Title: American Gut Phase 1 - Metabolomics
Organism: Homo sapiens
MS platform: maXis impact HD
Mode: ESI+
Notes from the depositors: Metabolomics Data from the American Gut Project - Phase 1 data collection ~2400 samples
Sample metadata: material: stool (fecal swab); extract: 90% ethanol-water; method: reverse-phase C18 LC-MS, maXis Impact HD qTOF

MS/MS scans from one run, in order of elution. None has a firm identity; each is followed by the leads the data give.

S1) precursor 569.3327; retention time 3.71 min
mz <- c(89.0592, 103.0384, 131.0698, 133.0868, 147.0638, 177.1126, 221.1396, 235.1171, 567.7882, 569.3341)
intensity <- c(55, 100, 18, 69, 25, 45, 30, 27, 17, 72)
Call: By mass alone: 103.0384 C4H7O3+, 89.0592 C4H9O2+. Often a marker: 89.0592 (polyethylene glycol unit); isomers are possible. No formula scored well. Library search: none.

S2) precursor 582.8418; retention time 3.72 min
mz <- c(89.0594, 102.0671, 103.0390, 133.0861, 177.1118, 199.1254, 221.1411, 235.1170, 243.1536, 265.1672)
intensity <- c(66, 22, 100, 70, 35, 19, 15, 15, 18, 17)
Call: By mass alone: 103.0390 C4H7O3+, 89.0594 C4H9O2+. Often a marker: 89.0594 (polyethylene glycol unit); isomers are possible. No formula scored well. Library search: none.

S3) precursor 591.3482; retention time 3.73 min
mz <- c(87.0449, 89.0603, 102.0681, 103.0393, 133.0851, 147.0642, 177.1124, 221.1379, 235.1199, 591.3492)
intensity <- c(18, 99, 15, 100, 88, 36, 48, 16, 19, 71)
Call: By mass alone: 103.0393 C4H7O3+, 89.0603 C4H9O2+, 87.0449 C4H7O2+. Often a marker: 89.0603 (polyethylene glycol unit); isomers are possible. No formula scored well. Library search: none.

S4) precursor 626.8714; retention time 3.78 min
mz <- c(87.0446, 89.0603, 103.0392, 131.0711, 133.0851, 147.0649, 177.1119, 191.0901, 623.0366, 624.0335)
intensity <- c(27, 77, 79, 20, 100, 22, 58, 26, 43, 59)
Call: By mass alone: 103.0392 C4H7O3+, 89.0603 C4H9O2+, 87.0446 C4H7O2+. Often a marker: 89.0603 (polyethylene glycol unit); isomers are possible. No formula scored well. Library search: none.

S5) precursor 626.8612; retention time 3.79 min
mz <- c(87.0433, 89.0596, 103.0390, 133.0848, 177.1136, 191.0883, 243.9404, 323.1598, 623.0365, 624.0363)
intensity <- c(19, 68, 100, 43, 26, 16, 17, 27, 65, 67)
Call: By mass alone: 103.0390 C4H7O3+, 89.0596 C4H9O2+, 87.0433 C4H7O2+. Often a marker: 89.0596 (polyethylene glycol unit); isomers are possible. No formula scored well. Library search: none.

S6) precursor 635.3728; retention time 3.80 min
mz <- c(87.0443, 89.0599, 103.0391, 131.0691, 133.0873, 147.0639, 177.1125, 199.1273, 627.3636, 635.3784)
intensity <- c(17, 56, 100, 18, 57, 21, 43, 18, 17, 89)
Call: By mass alone: 103.0391 C4H7O3+, 89.0599 C4H9O2+, 87.0443 C4H7O2+. Often a marker: 89.0599 (polyethylene glycol unit); isomers are possible. No formula scored well. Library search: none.

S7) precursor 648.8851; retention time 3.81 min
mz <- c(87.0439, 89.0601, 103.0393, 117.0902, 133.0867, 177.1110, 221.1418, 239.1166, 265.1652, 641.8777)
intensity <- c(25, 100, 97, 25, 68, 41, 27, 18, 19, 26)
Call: By mass alone: 103.0393 C4H7O3+, 89.0601 C4H9O2+, 87.0439 C4H7O2+. Often a marker: 89.0601 (polyethylene glycol unit); isomers are possible. No formula scored well. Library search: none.

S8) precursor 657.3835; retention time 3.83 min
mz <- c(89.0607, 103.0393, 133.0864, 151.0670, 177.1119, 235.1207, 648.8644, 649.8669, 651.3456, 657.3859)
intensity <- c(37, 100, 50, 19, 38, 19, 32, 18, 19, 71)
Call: By mass alone: 103.0393 C4H7O3+. No formula scored well. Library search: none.

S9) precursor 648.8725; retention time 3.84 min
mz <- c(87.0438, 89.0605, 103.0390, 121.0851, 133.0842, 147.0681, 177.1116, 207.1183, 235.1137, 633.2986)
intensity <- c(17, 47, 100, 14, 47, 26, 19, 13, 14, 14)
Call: By mass alone: 121.0851 C5H13O3+, 103.0390 C4H7O3+, 89.0605 C4H9O2+, 87.0438 C4H7O2+. Often a marker: 89.0605 (polyethylene glycol unit); isomers are possible. No formula scored well. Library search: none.

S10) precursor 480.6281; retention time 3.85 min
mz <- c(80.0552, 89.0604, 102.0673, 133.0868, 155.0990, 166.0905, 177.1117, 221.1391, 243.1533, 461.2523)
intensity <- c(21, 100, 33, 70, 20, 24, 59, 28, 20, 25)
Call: By mass alone: 89.0604 C4H9O2+. Often a marker: 89.0604 (polyethylene glycol unit); isomers are possible. No formula scored well. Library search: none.

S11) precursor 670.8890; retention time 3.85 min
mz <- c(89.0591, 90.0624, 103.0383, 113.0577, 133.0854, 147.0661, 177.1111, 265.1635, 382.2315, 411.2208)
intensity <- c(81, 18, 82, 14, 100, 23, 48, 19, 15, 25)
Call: By mass alone: 103.0383 C4H7O3+, 89.0591 C4H9O2+. Often a marker: 89.0591 (polyethylene glycol unit); isomers are possible. No formula scored well. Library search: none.

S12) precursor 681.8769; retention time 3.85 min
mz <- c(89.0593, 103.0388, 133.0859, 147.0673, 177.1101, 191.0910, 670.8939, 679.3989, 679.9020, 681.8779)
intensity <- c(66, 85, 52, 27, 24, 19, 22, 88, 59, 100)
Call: By mass alone: 103.0388 C4H7O3+, 89.0593 C4H9O2+. Often a marker: 89.0593 (polyethylene glycol unit); isomers are possible. No formula scored well. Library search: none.

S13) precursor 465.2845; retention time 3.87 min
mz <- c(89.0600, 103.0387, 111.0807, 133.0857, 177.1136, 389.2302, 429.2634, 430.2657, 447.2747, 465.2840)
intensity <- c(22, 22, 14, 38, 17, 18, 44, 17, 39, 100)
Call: Tentative composition C26H41O7+. Estimated probability 0.83.
Assigned peaks: 465.2840 = precursor; 447.2747 = C26H39O6+; 429.2634 = C26H37O5+; 389.2302 = C23H33O5+; 111.0807 = C7H11O+; 103.0387 = C4H7O3+

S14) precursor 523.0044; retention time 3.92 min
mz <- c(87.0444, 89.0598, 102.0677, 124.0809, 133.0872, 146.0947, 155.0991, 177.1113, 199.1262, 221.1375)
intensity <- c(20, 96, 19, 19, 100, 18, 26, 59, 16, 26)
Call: By mass alone: 89.0598 C4H9O2+, 87.0444 C4H7O2+. Often a marker: 89.0598 (polyethylene glycol unit); isomers are possible. No formula scored well. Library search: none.

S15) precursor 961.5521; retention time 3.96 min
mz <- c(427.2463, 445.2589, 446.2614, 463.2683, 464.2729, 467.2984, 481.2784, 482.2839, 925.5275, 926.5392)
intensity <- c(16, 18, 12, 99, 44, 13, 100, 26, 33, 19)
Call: Tentative composition C52H81O16+. Estimated probability 0.51.
Assigned peaks: 926.5392 = C52H78O14+•; 925.5275 = C52H77O14+; 481.2784 = C26H41O8+; 467.2984 = C26H43O7+; 463.2683 = C26H39O7+; 446.2614 = C33H34O+•; 445.2589 = C26H37O6+; 427.2463 = C26H35O5+

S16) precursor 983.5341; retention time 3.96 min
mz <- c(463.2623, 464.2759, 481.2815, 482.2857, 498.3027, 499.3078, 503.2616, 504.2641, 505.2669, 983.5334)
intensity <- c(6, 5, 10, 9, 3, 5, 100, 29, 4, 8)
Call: Tentative composition C52H80NaO16+. Estimated probability 0.54.
Assigned peaks: 983.5334 = precursor; 499.3078 = C23H47O11+; 481.2815 = C26H41O8+

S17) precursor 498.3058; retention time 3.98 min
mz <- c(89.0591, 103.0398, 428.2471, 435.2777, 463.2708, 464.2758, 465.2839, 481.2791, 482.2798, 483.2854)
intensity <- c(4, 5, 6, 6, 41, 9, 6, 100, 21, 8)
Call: Tentative composition C26H44NO8+. A better scan would help confirm this. Estimated probability 0.62.
Assigned peaks: 481.2791 = C26H41O8+; 463.2708 = C26H39O7+; 103.0398 = C4H7O3+; 89.0591 = C4H9O2+

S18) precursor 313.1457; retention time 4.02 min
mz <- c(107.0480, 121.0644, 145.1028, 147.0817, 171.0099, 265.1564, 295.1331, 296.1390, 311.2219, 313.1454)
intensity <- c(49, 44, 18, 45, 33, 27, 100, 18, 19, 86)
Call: Ranked ion formulas (unconfirmed): C10H26N4O3PS+ (score 0.08, explains 65%). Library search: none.

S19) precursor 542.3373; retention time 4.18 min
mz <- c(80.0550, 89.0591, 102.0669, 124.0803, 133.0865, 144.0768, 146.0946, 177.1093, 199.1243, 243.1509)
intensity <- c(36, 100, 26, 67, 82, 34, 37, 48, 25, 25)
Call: By mass alone: 89.0591 C4H9O2+. Often a marker: 89.0591 (polyethylene glycol unit); isomers are possible. No formula scored well. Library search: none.

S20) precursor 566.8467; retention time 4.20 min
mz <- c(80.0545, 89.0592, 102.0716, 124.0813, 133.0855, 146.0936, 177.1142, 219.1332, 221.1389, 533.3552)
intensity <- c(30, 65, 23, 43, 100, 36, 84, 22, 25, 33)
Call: By mass alone: 89.0592 C4H9O2+. Often a marker: 89.0592 (polyethylene glycol unit); isomers are possible. No formula scored well. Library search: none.

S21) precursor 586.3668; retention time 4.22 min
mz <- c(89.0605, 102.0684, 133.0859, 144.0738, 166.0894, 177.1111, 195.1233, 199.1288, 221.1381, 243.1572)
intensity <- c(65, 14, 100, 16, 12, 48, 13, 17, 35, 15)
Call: By mass alone: 89.0605 C4H9O2+. Often a marker: 89.0605 (polyethylene glycol unit); isomers are possible. No formula scored well. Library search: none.

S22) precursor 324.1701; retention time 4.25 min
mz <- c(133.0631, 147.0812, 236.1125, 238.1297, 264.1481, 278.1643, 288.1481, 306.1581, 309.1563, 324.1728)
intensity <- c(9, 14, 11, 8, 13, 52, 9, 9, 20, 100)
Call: Mass differences fit H2O to 306.1581, 2 H2O to 288.1481, CH2O2 to 278.1643, C2H4O2 to 264.1481. No formula scored well. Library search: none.

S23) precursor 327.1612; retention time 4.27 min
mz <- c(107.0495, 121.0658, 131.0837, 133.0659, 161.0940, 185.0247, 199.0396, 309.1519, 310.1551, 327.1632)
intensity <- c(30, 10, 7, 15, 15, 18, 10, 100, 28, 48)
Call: Tentative composition C17H27O4S+. A better scan would help confirm this. Estimated probability 0.75.
Assigned peaks: 327.1632 = precursor; 309.1519 = C17H25O3S+; 107.0495 = C7H7O+

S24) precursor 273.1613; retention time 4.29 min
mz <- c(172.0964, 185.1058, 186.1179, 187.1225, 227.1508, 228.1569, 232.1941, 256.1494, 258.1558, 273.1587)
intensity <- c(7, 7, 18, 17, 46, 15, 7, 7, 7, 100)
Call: Tentative composition C16H21N2O2+. A better scan would help confirm this.

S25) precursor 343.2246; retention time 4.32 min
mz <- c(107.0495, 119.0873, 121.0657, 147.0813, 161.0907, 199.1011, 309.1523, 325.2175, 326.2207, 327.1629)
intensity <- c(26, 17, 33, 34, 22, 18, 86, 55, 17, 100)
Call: Tentative composition C22H31O3+. A better scan would help confirm this. Some main peaks are unassigned, so the spectrum may be mixed.

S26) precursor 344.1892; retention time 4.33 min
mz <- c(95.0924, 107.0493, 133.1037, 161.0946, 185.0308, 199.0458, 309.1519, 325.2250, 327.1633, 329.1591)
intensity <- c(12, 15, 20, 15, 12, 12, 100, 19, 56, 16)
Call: Mass differences fit NH3 to 327.1633, H2O + NH3 to 309.1519. By mass alone: 107.0493 C7H7O+. Ranked ion formulas (unconfirmed): C17H30NO4S+ (score 0.38, explains 40%). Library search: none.

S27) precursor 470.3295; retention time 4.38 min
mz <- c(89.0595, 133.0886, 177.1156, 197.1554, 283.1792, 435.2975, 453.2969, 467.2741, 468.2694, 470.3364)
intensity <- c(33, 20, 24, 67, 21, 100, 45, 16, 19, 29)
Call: By mass alone: 89.0595 C4H9O2+. Often a marker: 89.0595 (polyethylene glycol unit); isomers are possible. No formula scored well. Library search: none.

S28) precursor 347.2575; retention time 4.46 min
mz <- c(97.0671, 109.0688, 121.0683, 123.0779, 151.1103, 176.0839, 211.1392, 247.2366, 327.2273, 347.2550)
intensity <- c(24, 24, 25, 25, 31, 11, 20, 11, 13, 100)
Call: Tentative composition C22H35O3+.

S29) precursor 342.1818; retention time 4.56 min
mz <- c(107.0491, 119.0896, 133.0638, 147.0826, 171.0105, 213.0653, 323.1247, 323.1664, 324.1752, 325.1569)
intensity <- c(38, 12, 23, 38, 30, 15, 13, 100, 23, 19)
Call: Tentative composition C19H24N3O3+. Some main peaks are unassigned, so the spectrum may be mixed.

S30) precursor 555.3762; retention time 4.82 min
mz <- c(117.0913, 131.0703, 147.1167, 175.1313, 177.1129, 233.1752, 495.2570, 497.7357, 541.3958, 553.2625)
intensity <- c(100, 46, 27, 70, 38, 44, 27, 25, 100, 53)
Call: By mass alone: 147.1167 C11H15+, 131.0703 C6H11O3+, 117.0913 C6H13O2+. No formula scored well. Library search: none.

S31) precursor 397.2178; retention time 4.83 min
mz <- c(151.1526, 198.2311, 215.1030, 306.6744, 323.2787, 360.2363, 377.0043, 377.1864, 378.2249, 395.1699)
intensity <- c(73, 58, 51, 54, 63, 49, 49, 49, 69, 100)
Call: No formula scored well. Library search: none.

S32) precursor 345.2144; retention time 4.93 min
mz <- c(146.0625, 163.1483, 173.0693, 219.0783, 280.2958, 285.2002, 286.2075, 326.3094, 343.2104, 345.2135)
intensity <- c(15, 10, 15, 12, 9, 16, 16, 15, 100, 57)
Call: By mass alone: 163.1483 C12H19+. No formula scored well. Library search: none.

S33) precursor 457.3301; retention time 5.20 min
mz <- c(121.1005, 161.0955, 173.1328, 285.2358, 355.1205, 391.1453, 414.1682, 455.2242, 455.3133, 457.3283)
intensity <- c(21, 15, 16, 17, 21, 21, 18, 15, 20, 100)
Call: Tentative composition C29H45O4+.

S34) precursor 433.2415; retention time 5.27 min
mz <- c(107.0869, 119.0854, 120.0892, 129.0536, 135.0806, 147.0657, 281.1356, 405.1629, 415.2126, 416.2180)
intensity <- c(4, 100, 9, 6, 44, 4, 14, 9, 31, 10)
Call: By mass alone: 135.0806 C9H11O+, 119.0854 C9H11+. No formula scored well. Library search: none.
